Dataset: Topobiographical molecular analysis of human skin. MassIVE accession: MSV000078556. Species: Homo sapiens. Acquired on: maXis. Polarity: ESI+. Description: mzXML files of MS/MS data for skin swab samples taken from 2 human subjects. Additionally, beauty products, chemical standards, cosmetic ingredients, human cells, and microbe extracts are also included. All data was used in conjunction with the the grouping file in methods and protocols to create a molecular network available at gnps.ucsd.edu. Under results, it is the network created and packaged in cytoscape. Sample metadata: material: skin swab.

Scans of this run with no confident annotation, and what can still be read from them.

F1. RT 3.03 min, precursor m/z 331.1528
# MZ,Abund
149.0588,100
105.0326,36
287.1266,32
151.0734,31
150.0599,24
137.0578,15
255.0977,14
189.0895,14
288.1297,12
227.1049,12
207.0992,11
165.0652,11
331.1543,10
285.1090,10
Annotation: Ion C19H23O5+, likely [M+H]+ of C19H22O5; structure open. (p = 0.83).
Peak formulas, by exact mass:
105.0326: C7H5O+
137.0578: C8H9O2+
149.0588: C9H9O2+
151.0734: C9H11O2+
189.0895: C12H13O2+
207.0992: C12H15O3+
227.1049: C15H15O2+
255.0977: C16H15O3+
285.1090: C17H17O4+
287.1266: C17H19O4+
331.1543: C19H23O5+ (precursor)

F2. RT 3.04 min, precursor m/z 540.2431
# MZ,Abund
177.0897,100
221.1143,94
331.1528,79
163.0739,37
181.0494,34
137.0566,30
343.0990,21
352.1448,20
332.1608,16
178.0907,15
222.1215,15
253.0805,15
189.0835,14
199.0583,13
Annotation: Ion formula probably C26H38NO11+. (p = 0.60).
Peak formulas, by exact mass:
163.0739: C10H11O2+
177.0897: C11H13O2+
181.0494: C9H9O4+
199.0583: C9H11O5+
221.1143: C13H17O3+
331.1528: C19H23O5+
343.0990: C15H19O9+

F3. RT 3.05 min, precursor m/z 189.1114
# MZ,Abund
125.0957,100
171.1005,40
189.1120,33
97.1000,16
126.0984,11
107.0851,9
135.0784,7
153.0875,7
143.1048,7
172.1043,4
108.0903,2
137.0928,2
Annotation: Tentatively Azelaic acid, O=C(O)CCCCCCCC(=O)O (C9H16O4, [M+H]+). Likely class: Fatty Acyls. (p = 0.68).
Possible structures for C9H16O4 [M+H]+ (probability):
Azelaic acid, O=C(O)CCCCCCCC(=O)O: 68%
not listed: 32%
Peak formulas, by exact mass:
97.1000: C7H13+
107.0851: C8H11+
125.0957: C8H13O+
135.0784: C9H11O+
143.1048: C8H15O2+
171.1005: C9H15O3+

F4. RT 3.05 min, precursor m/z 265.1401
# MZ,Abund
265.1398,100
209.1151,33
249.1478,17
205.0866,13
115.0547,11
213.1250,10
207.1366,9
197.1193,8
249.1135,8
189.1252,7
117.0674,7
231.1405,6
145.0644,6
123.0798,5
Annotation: Ion formula probably C15H21O4+. A better scan would help confirm this. (p = 0.78).
Possible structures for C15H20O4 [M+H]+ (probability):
Illudin S, CC1=C2C(=CC(C)(CO)C2O)C(=O)C(C)(O)C12CC2: 7%
propan-2-yl 2,4-dimethoxy-6-[(E)-prop-1-enyl]benzoate, CC=Cc1cc(OC)cc(OC)c1C(=O)OC(C)C: 3%
not listed: 90%
Peak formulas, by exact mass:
115.0547: C9H7+
117.0674: C9H9+
123.0798: C8H11O+
145.0644: C10H9O+
189.1252: C13H17O+
205.0866: C12H13O3+
207.1366: C13H19O2+
209.1151: C12H17O3+
249.1135: C14H17O4+
265.1398: C15H21O4+ (precursor)

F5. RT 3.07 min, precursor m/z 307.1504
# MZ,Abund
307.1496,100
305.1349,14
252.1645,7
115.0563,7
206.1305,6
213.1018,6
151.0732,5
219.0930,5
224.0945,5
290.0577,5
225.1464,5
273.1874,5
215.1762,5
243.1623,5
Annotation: Ion formula probably C15H24NaO5+. Another ion of the same compound would help confirm this.

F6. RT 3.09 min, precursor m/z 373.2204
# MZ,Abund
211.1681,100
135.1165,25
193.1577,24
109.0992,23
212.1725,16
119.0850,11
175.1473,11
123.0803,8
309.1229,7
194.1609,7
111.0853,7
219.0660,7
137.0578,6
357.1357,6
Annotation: [M+H]+ of C19H32O7; a weak lead is CC1=C(CCC(C)OC2OC(CO)C(O)C(O)C2O)C(C)(C)CC(=O)C1 or something close to it. Likely class: Fatty Acyls. (p = 0.51).
Possible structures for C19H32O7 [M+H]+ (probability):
CC1=C(CCC(C)OC2OC(CO)C(O)C(O)C2O)C(C)(C)CC(=O)C1: 51%
not listed: 49%
Peak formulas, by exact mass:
109.0992: C8H13+
119.0850: C9H11+
123.0803: C8H11O+
135.1165: C10H15+
137.0578: C8H9O2+
175.1473: C13H19+
193.1577: C13H21O+
211.1681: C13H23O2+

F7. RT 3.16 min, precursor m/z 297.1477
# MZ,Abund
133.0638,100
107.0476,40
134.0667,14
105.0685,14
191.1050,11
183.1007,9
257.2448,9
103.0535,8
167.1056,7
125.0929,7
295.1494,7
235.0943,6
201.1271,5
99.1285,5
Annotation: Ion C19H21O3+, likely [M+H]+ of C19H20O3; structure open. (p = 0.76).
Peak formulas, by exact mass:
103.0535: C8H7+
105.0685: C8H9+
107.0476: C7H7O+
133.0638: C9H9O+
167.1056: C10H15O2+
183.1007: C10H15O3+
191.1050: C12H15O2+
201.1271: C14H17O+

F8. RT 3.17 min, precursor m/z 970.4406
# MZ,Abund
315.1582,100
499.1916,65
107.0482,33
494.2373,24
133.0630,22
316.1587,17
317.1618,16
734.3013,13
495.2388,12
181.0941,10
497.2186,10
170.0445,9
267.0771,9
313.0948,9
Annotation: [2M+NH4]+ of C25H32O9; a weak lead is O=C(CCc1ccc(O)cc1)CC(CCc1ccc(O)cc1)OC1OC(CO)C(O)C(O)C1O or something close to it. Another ion of the same compound would help confirm this. (p = 0.64).
Peak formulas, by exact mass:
107.0482: C7H7O+
133.0630: C9H9O+
170.0445: C7H8NO4+
267.0771: C20H11O+
315.1582: C19H23O4+
734.3013: C36H48NO15+
